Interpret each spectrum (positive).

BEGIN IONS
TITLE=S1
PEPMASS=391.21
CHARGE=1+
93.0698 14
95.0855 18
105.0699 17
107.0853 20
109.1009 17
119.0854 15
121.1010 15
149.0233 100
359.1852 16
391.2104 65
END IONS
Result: Fragments with one fitting formula: 121.1010 C9H13+, 119.0854 C9H11+, 109.1009 C8H13+, 107.0853 C8H11+, 105.0699 C8H9+, 95.0855 C7H11+, 93.0698 C7H9+. No formula scored well. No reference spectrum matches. RT 9.0 min.

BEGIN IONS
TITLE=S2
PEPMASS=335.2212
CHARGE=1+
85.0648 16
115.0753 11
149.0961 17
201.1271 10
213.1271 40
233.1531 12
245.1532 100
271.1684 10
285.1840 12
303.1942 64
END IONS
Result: Fragments with one fitting formula: 149.0961 C10H13O+, 115.0753 C6H11O2+, 85.0648 C5H9O+. No formula scored well. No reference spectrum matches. RT 9.2 min.

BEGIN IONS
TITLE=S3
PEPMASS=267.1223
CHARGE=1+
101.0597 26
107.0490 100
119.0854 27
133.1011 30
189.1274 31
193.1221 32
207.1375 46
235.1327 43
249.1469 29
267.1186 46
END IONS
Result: Fragments with one fitting formula: 119.0854 C9H11+, 107.0490 C7H7O+, 101.0597 C5H9O2+. No formula scored well. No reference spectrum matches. RT 9.3 min.

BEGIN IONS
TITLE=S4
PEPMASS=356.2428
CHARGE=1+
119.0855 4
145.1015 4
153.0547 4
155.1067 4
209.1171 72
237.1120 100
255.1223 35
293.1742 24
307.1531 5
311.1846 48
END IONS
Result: No formula scored well. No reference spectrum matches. RT 9.2 min.

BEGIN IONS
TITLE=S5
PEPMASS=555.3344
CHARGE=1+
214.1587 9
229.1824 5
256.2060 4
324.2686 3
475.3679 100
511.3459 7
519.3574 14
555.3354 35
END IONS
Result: No formula scored well. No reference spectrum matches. RT 9.0 min.

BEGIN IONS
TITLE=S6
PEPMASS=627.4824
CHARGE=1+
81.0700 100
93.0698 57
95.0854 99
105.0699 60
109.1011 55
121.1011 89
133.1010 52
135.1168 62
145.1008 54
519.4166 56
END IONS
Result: Fragments with one fitting formula: 135.1168 C10H15+, 121.1011 C9H13+, 109.1011 C8H13+, 105.0699 C8H9+, 95.0854 C7H11+, 93.0698 C7H9+, 81.0700 C6H9+. No formula scored well. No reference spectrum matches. RT 9.3 min.

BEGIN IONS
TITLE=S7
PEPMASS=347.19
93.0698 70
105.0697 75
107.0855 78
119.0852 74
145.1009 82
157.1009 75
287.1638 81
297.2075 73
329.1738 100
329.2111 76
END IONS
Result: Probably not a sample metabolite as such: calcium adduct ion, CaC16H34NO2Cl+. (p = 0.64). RT 9.3 min.

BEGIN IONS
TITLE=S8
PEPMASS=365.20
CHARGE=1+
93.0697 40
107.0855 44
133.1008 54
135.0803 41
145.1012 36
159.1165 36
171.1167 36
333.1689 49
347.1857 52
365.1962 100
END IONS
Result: Probably not a sample metabolite as such: calcium adduct ion, CaC16H36NO3Cl+. (p = 0.70). RT 9.0 min.

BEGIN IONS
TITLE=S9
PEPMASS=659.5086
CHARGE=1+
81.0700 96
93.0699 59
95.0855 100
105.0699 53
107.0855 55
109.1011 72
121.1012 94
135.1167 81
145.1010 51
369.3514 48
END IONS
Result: Fragments with one fitting formula: 135.1167 C10H15+, 121.1012 C9H13+, 109.1011 C8H13+, 107.0855 C8H11+, 105.0699 C8H9+, 95.0855 C7H11+, 93.0699 C7H9+, 81.0700 C6H9+. No formula scored well. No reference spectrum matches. RT 9.3 min.

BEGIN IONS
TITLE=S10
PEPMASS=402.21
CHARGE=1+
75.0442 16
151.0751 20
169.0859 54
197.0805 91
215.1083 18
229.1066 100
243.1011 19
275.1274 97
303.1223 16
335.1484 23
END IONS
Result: Fragments with one fitting formula: 75.0442 C3H7O2+. No formula scored well. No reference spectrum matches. RT 9.2 min.

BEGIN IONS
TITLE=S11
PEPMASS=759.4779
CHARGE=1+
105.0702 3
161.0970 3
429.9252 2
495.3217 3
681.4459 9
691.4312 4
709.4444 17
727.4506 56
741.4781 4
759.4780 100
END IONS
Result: Fragments with one fitting formula: 105.0702 C8H9+. No formula scored well. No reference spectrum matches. RT 9.0 min.

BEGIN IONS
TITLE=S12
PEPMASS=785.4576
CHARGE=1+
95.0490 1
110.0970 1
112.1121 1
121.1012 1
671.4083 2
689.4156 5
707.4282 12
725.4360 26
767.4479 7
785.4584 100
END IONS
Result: No formula scored well. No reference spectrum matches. RT 9.1 min.

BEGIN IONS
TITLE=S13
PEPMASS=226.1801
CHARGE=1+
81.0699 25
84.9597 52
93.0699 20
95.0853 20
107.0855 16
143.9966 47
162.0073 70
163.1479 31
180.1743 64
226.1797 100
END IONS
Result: Fragments with one fitting formula: 163.1479 C12H19+, 107.0855 C8H11+, 95.0853 C7H11+, 93.0699 C7H9+, 81.0699 C6H9+. No formula scored well. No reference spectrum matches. RT 9.0 min.

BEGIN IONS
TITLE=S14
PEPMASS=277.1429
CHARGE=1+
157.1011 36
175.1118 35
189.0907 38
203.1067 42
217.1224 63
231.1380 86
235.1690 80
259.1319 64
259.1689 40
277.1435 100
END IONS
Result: Fragments with one fitting formula: 157.1011 C12H13+. No formula scored well. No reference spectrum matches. RT 9.0 min.

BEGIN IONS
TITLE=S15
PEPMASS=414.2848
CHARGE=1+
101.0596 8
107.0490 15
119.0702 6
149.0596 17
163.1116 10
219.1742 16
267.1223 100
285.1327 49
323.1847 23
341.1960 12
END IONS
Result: Fragments with one fitting formula: 163.1116 C11H15O+, 119.0702 C5H11O3+, 107.0490 C7H7O+, 101.0596 C5H9O2+. No formula scored well. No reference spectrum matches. RT 9.3 min.
